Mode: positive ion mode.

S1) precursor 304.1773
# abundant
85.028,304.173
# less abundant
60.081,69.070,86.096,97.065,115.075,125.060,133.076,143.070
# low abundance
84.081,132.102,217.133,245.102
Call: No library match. No formula scored well. Small ions: 143.070 C7H11O3+, 133.076 C8H9N2+, 132.102 C6H14NO2+, 125.060 C7H9O2+, 115.075 C6H11O2+, 97.065 C6H9O+, 86.096 C5H12N+, 85.028 C4H5O2+, 84.081 C5H10N+, 69.070 C5H9+, 60.081 C3H10N+. Observed at 3.1 min.

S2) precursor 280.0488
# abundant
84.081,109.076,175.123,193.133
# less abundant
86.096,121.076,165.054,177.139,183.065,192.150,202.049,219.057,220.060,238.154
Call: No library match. No formula scored well. Small ions: 121.076 C7H9N2+, 109.076 C6H9N2+, 86.096 C5H12N+, 84.081 C5H10N+. Observed at 3.0 min.

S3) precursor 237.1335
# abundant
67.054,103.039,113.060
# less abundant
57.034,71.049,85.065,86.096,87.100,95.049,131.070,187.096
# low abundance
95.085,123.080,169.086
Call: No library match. No formula scored well. Small ions: 131.070 C6H11O3+, 103.039 C4H7O3+, 86.096 C5H12N+, 85.065 C5H9O+, 71.049 C4H7O+, 57.034 C3H5O+. Observed at 3.2 min.

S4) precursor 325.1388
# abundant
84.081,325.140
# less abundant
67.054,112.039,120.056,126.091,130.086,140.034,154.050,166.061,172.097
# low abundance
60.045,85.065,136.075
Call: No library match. No formula scored well. Small ions: 154.050 C7H8NO3+, 140.034 C6H6NO3+, 130.086 C6H12NO2+, 126.091 C7H12NO+, 120.056 C6H6N3+, 112.039 C5H6NO2+, 85.065 C5H9O+, 84.081 C5H10N+, 67.054 C5H7+, 60.045 C2H6NO+. Observed at 3.1 min.

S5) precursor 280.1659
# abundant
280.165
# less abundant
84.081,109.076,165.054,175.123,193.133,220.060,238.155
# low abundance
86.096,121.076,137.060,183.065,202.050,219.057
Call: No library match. Candidate ion formulas, none certain: C14H22N3O3+ (74% of fragment height). Losses from the precursor: C2H2O to 238.155. Small ions: 121.076 C7H9N2+, 109.076 C6H9N2+, 86.096 C5H12N+, 84.081 C5H10N+. Observed at 3.1 min.

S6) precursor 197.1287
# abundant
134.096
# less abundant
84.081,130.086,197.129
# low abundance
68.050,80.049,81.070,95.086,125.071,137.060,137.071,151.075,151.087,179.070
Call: [M+H]+ of C10H16N2O2; best candidate, uncertain: alpha-Amino-1H-pyrrole-1-hexanoic acid, NC(CCCCn1cccc1)C(=O)O. Observed at 3.2 min.
Chance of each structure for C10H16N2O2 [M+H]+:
  alpha-Amino-1H-pyrrole-1-hexanoic acid, NC(CCCCn1cccc1)C(=O)O 0.61
  Amyclenomycin, NC1C=CC(CCC(N)C(=O)O)C=C1 0.03
  none of these 0.36
Peaks:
  84.081 C5H10N+
  130.086 C6H12NO2+ loss of C4H5N
  134.096 C9H12N+ loss of CH5NO2
  137.060 C8H9O2+ loss of C2H8N2
  151.075 C9H11O2+ loss of CH6N2
  197.129 C10H17N2O2+ precursor

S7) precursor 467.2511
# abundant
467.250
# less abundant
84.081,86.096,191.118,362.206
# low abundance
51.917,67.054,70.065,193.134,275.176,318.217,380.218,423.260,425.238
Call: Ion formula probably C22H35N4O7+. Class: Carboxylic acids and derivatives. Observed at 3.0 min.
Chance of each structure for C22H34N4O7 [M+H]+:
  CC(=O)NC(CCCCN=c1ccn(CCCCC(NC(C)=O)C(=O)O)c(C)c1O)C(=O)O 0.11
  none of these 0.89
Peaks:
  67.054 C5H7+
  70.065 C4H8N+
  84.081 C5H10N+
  86.096 C5H12N+
  191.118 C11H15N2O+
  193.134 C11H17N2O+
  275.176 C16H23N2O2+
  318.217 C18H28N3O2+
  362.206 C19H28N3O4+
  380.218 C19H30N3O5+ loss of C3H5NO2
  423.260 C21H35N4O5+ loss of CO2
  425.238 C20H33N4O6+ loss of C2H2O
  467.250 C22H35N4O7+ precursor

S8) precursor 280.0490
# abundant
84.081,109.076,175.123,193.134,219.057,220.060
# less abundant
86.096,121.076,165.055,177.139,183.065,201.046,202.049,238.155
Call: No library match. No formula scored well. Small ions: 121.076 C7H9N2+, 109.076 C6H9N2+, 86.096 C5H12N+, 84.081 C5H10N+. Observed at 3.1 min.

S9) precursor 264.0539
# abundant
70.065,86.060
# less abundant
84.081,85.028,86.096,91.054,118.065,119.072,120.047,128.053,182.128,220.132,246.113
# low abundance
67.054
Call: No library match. Candidate ion formulas, none certain: C9H14NO6S+ (75% of fragment height). Top candidate: [M+H]+ of C9H13NO6S. Assuming C9H14NO6S+: main product ions: 128.053 C6H10NS+, 120.047 C4H10NOS+, 118.065 C8H8N+, 91.054 C7H7+, 86.096 C5H12N+, 86.060 C4H8NO+, 85.028 C4H5O2+, 84.081 C5H10N+, 70.065 C4H8N+, 67.054 C5H7+. Observed at 3.2 min.

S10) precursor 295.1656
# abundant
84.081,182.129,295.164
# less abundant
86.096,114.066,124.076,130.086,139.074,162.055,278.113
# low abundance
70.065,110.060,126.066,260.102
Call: The ion is C15H23N2O4+. This scan alone may not settle the call. Observed at 3.1 min.

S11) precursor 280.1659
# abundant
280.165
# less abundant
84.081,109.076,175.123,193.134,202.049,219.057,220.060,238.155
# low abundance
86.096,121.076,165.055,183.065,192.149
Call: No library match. Candidate ion formulas, none certain: C14H22N3O3+ (70% of fragment height). Top candidate: [M+H]+ of C14H21N3O3. Assuming C14H22N3O3+: main product ions: 238.155 C12H20N3O2+, 193.134 C11H17N2O+, 192.149 C11H18N3+, 175.123 C11H15N2+, 165.055 C9H9O3+, 121.076 C7H9N2+, 109.076 C6H9N2+, 86.096 C5H12N+, 84.081 C5H10N+. Losses from the precursor: C2H2O to 238.155. Observed at 3.1 min.

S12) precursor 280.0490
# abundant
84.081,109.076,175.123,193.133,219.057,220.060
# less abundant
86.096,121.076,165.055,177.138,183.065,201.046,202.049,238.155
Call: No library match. No formula scored well. Small ions: 121.076 C7H9N2+, 109.076 C6H9N2+, 86.096 C5H12N+, 84.081 C5H10N+. Observed at 3.1 min.

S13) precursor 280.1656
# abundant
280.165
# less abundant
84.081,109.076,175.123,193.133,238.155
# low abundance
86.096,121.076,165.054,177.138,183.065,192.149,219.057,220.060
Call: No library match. Candidate ion formulas, none certain: C14H22N3O3+ (80% of fragment height). Top candidate: [M+H]+ of C14H21N3O3. Assuming C14H22N3O3+: fragment formulas: 238.155 C12H20N3O2+, 193.133 C11H17N2O+, 192.149 C11H18N3+, 177.138 C11H17N2+, 175.123 C11H15N2+, 165.054 C9H9O3+, 121.076 C7H9N2+, 109.076 C6H9N2+, 86.096 C5H12N+, 84.081 C5H10N+. Losses from the precursor: C2H2O to 238.155. Observed at 3.0 min.

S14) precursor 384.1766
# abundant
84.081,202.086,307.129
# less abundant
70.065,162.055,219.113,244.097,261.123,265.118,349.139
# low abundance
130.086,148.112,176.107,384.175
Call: Ion formula probably C17H26N3O7+. Observed at 3.1 min.
Peaks:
  70.065 C4H8N+
  84.081 C5H10N+
  130.086 C6H12NO2+
  148.112 C10H14N+
  162.055 C9H8NO2+
  176.107 C11H14NO+
  202.086 C12H12NO2+
  219.113 C12H15N2O2+
  244.097 C14H14NO3+
  261.123 C14H17N2O3+
  265.118 C13H17N2O4+
  307.129 C15H19N2O5+ loss of C2H7NO2
  349.139 C17H21N2O6+ loss of H2O + NH3
  384.175 C17H26N3O7+ precursor

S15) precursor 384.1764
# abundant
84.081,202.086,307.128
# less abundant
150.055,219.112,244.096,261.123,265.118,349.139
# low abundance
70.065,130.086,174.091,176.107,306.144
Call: Ion formula probably C17H26N3O7+. Observed at 3.2 min.
Peaks:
  70.065 C4H8N+
  84.081 C5H10N+
  130.086 C6H12NO2+
  150.055 C8H8NO2+
  174.091 C11H12NO+
  176.107 C11H14NO+
  202.086 C12H12NO2+
  219.112 C12H15N2O2+
  244.096 C14H14NO3+
  261.123 C14H17N2O3+
  265.118 C13H17N2O4+
  306.144 C15H20N3O4+ loss of C2H6O3
  307.128 C15H19N2O5+ loss of C2H7NO2
  349.139 C17H21N2O6+ loss of H2O + NH3

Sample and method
Species: Mus musculus
Instrument: Q Exactive
Study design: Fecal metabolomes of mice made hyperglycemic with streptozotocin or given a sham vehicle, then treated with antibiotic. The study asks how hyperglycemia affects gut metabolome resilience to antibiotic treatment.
Material: feces
Method: Q Exactive
Strain: C57BL/6J
Data set: Hyperglycemic Gut Antibiotic Resilience
